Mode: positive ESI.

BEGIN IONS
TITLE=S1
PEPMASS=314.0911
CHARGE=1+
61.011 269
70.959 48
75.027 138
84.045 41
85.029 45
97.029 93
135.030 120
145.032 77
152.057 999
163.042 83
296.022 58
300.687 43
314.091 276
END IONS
[M+H]+ of C11H15N5O4S; best candidate, uncertain: CSCC1OC(n2cnc3c(=O)[nH]c(N)nc32)C(O)C1O. Likely class: 5'-deoxyribonucleosides. Estimated probability 0.51. It comes off at 1.0 min.
Annotated peaks: 61.011 = C2H5S+; 75.027 = C3H7S+; 84.045 = C4H6NO+; 85.029 = C4H5O2+; 97.029 = C5H5O2+; 135.030 = C5H3N4O+ (loss of C6H13NO3S); 145.032 = C6H9O2S+ (loss of C5H7N5O2); 152.057 = C5H6N5O+ (loss of C6H10O3S); 163.042 = C6H11O3S+ (loss of C5H5N5O); 314.091 = precursor
Ranked candidates for C11H15N5O4S [M+H]+: CSCC1OC(n2cnc3c(=O)[nH]c(N)nc32)C(O)C1O (0.51); CSCC1OC(n2c(=O)[nH]c3c(N)ncnc32)C(O)C1O (0.04); something else (0.45)

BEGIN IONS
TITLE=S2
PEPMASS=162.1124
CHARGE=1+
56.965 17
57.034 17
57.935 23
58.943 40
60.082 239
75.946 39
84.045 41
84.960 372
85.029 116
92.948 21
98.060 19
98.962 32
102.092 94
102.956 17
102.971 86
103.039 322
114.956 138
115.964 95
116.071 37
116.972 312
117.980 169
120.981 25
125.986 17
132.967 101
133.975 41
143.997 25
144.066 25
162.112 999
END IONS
Composition C7H16NO3+; not identified further. It comes off at 1.2 min.

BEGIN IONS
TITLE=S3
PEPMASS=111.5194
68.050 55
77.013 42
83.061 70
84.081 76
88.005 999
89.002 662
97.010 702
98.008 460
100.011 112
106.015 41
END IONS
Formula: undetermined. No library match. It comes off at 1.1 min.

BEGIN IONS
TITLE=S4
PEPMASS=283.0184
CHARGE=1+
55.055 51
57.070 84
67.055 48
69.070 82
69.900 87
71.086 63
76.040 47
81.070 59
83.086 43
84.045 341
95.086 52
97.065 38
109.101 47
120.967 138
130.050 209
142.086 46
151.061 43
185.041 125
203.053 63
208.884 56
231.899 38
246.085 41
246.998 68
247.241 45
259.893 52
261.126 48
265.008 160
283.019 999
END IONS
Mass differences fit H2O to 265.008, 2 H2O to 246.998, HPO3 to 203.053, C6H10O5 to 120.967. By mass alone: 81.070 C6H9+, 76.040 C2H6NO2+, 71.086 C5H11+, 69.070 C5H9+, 67.055 C5H7+, 57.070 C4H9+, 55.055 C4H7+. Formula: undetermined. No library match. It comes off at 1.2 min.

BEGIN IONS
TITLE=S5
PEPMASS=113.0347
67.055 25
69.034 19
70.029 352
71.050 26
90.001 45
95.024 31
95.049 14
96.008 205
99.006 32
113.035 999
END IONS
Likely Uracil, O=c1cc[nH]c(=O)[nH]1 or a close isomer (C4H4N2O2, [M+H]+). Estimated probability 0.71. It comes off at 1.2 min.
Annotated peaks: 70.029 = C3H4NO+ (loss of HNCO); 95.024 = C4H3N2O+ (loss of H2O); 96.008 = C4H2NO2+ (loss of NH3); 113.035 = precursor
Ranked candidates for C4H4N2O2 [M+H]+: Uracil, O=c1cc[nH]c(=O)[nH]1 (0.41); something else (0.59)

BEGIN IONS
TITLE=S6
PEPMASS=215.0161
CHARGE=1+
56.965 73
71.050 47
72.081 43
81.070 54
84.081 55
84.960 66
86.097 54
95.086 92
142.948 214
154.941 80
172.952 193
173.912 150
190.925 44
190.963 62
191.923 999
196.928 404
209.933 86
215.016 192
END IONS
Ion formula probably C6H8NaO7+. This spectrum alone may not be enough to confirm it. Much of the strong signal is not assigned to this ion. It comes off at 1.1 min.

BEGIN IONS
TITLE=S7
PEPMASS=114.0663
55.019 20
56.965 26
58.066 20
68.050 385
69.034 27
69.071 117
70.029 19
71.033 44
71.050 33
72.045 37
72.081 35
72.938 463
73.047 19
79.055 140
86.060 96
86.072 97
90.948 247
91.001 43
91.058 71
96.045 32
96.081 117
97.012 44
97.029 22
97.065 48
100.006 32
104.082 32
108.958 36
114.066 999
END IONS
Composition C4H8N3O+; not identified further. A better scan would help confirm this. It comes off at 1.3 min.

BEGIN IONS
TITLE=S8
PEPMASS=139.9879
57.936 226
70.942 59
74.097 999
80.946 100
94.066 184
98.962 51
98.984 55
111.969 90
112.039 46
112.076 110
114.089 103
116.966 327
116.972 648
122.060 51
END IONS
Likely inorganic or metal-containing ion. A better scan would help confirm this. Estimated probability 0.78. It comes off at 1.0 min.

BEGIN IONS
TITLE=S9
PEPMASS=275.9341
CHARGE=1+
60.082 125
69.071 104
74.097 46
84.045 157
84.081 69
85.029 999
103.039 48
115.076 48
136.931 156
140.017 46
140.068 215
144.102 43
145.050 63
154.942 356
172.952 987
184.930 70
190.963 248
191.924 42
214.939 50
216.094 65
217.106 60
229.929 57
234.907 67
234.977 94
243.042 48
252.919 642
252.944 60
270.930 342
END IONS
By mass alone: 69.071 C5H9+, 60.082 C3H10N+. Formula: undetermined. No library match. It comes off at 1.1 min.

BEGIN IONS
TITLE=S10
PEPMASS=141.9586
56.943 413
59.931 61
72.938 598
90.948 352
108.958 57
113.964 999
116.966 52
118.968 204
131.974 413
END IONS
Likely inorganic or metal-containing ion. Estimated probability 0.80. It comes off at 1.0 min.

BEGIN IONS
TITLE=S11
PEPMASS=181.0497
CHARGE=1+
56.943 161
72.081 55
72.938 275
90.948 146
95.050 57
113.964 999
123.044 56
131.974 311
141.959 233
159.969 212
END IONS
Composition C9H9O4+; not identified further. A better scan would help confirm this. Much of the strong signal is not assigned to this ion. It comes off at 1.1 min.

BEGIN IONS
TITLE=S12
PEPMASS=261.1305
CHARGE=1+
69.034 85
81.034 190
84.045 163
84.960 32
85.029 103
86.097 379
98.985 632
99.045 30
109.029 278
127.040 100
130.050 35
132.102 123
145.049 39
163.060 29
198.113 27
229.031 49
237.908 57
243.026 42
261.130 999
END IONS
By mass alone: 132.102 C6H14NO2+, 81.034 C5H5O+, 69.034 C4H5O+. Formula: undetermined. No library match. It comes off at 1.1 min.

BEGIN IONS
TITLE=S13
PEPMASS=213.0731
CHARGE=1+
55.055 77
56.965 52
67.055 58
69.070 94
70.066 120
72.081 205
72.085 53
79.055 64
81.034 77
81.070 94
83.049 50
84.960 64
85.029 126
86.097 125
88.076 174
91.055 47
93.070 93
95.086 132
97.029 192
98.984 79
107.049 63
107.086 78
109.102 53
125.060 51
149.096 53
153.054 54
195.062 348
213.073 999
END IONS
By mass alone: 85.029 C4H5O2+, 83.049 C5H7O+, 81.070 C6H9+, 69.070 C5H9+, 67.055 C5H7+, 55.055 C4H7+. Formula: undetermined. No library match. It comes off at 1.3 min.

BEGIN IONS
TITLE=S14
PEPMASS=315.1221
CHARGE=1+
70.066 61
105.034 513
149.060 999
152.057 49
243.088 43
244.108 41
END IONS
Likely Diethylene glycol dibenzoate, O=C(OCCOCCOC(=O)c1ccccc1)c1ccccc1 (C18H18O5, [M+H]+). Likely class: Benzene and substituted derivatives. Estimated probability 0.86. It comes off at 1.2 min.
Annotated peaks: 105.034 = C7H5O+ benzoyl; 149.060 = C9H9O2+ (loss of C9H10O3)
Ranked candidates for C18H18O5 [M+H]+: Diethylene glycol dibenzoate, O=C(OCCOCCOC(=O)c1ccccc1)c1ccccc1 (0.86); something else (0.14)

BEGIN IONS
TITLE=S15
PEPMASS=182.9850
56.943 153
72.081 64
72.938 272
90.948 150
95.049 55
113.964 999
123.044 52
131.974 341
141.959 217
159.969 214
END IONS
Likely inorganic or metal-containing ion. Estimated probability 0.80. It comes off at 1.3 min.

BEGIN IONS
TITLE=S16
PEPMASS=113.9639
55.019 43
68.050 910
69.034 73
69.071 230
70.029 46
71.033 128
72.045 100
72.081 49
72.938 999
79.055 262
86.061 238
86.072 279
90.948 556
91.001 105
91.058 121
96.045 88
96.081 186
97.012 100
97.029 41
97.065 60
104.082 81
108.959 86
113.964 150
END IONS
Reads as iron adduct ion (FeC2H4NO+). Estimated probability 0.97. It comes off at 1.1 min.

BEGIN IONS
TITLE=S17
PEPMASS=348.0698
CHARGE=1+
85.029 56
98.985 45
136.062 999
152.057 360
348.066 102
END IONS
Likely 3'-AMP, Nc1ncnc2c1ncn2C1OC(CO)C(OP(=O)(O)O)C1O or a close isomer (C10H14N5O7P, [M+H]+). Likely class: Purine nucleotides. Estimated probability 0.89. It comes off at 1.1 min.
Annotated peaks: 85.029 = C4H5O2+; 98.985 = H4O4P+; 136.062 = C5H6N5+
Ranked candidates for C10H14N5O7P [M+H]+: 3'-AMP, Nc1ncnc2c1ncn2C1OC(CO)C(OP(=O)(O)O)C1O (0.44); 2'-Adenylic acid, Nc1ncnc2c1ncn2C1OC(CO)C(O)C1OP(=O)(O)O (0.14); adenosine 5'-monophosphate, Nc1ncnc2c1ncn2C1OC(COP(=O)(O)O)C(O)C1O (0.05); something else (0.37)

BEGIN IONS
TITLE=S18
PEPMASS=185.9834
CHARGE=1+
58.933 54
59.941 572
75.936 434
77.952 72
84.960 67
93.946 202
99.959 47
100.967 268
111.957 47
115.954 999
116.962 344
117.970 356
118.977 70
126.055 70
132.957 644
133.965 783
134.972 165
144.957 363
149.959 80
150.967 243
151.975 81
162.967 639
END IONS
Likely inorganic or metal-containing ion. Estimated probability 0.80. It comes off at 1.2 min.

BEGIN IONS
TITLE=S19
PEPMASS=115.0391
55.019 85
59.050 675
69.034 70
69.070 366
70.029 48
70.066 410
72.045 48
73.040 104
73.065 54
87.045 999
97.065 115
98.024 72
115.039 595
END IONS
Mass differences fit CO to 87.045. By mass alone: 87.045 C4H7O2+, 73.040 C2H5N2O+, 69.034 C4H5O+, 59.050 C3H7O+, 55.019 C3H3O+. Formula: undetermined. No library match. It comes off at 1.2 min.

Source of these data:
Species: Golden Syrian hamster
Acquired on: Q Exactive Plus
This injection: treatment: antibiotics; method: C8 column, positive mode, Q Exactive Plus; health: infected with Leishmania donovani; material: liver
Study: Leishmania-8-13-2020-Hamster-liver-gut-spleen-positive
